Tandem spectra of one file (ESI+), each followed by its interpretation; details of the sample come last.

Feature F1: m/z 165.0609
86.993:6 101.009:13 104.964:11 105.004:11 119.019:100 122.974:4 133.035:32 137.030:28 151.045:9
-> Probably not a sample metabolite as such: magnesium adduct ion, MgC4H13O5+. Confidence 0.94. Observed at 1478 s.

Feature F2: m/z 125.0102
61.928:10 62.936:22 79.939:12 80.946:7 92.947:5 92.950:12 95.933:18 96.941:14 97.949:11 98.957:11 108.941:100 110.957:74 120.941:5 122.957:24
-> Likely inorganic or metal-containing ion. Confidence 0.80. Observed at 1482 s.

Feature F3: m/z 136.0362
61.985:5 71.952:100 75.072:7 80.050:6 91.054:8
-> Small ions: 80.050 C5H6N+. No confident formula. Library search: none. Observed at 1479 s.

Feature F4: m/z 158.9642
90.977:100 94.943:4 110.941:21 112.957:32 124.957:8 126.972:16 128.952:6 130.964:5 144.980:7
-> Likely inorganic or metal-containing ion. Confidence 0.80. Observed at 1476 s.

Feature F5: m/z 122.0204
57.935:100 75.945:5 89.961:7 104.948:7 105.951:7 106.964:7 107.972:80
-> Likely inorganic or metal-containing ion. Confidence 0.80. Observed at 1482 s.

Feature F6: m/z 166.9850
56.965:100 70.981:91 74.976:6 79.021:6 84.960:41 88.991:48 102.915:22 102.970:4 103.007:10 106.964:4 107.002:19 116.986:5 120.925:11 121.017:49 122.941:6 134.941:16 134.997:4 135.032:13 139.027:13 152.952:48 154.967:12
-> Likely inorganic or metal-containing ion. Confidence 0.80. Observed at 1475 s.

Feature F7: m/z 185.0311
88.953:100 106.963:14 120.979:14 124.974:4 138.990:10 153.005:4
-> Likely inorganic or metal-containing ion. Confidence 0.80. Observed at 1484 s.

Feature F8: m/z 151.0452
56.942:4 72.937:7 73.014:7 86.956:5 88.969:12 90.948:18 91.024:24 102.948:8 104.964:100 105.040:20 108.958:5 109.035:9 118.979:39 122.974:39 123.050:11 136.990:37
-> Neutral losses: CO to 123.050, CH2O2 to 105.040, C2H4O2 to 91.024. No confident formula. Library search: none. Observed at 1476 s.

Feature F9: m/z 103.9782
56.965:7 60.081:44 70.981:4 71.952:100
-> Likely inorganic or metal-containing ion. Confidence 0.80. Observed at 1478 s.

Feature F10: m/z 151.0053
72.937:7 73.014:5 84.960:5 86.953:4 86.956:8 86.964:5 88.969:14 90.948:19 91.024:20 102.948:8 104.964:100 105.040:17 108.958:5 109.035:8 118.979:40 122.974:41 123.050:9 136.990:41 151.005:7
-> Probably not a sample metabolite as such: iron adduct ion, FeC3H11O3+. Confidence 0.97. Observed at 1479 s.

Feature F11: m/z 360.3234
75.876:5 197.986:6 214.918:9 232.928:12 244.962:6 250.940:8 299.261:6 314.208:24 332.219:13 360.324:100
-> Ion formula C22H43NNaO+; adduct and structure open. Another ion of the same compound would help confirm this. Observed at 1483 s.

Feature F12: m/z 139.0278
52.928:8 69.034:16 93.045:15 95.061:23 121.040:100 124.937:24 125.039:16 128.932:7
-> Small ions: 69.034 C4H5O+. No confident formula. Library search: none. Observed at 1475 s.

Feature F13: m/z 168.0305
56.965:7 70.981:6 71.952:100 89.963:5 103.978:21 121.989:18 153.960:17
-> Likely inorganic or metal-containing ion. Confidence 0.80. Observed at 1476 s.

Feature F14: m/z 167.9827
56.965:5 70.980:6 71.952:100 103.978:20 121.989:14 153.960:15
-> Likely inorganic or metal-containing ion. Confidence 0.80. Observed at 1477 s.

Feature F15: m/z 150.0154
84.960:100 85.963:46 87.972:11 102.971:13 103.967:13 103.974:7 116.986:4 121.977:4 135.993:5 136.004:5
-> Likely inorganic or metal-containing ion. Confidence 0.80. Observed at 1475 s.

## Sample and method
Mass spectrometer: Q Exactive HF
Study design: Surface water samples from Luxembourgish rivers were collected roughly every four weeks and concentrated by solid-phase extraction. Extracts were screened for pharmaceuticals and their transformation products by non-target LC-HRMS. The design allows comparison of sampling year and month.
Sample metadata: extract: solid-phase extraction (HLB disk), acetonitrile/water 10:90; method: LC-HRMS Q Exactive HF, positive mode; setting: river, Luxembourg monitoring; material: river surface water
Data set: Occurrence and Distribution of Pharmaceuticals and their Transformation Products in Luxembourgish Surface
